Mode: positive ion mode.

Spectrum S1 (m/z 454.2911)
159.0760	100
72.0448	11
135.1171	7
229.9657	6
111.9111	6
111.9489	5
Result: Low-mass fragments fit 135.1171 C10H15+, 72.0448 C3H6NO+. Retention 4.9 min.

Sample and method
Sample origin: Euphorbiaceae
Instrument: Q-Exactive Plus
Preparation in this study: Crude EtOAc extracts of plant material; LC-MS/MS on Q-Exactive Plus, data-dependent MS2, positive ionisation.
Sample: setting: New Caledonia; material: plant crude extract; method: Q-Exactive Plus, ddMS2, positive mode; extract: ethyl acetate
Project: New Caledonian Euphorbiaceae part2
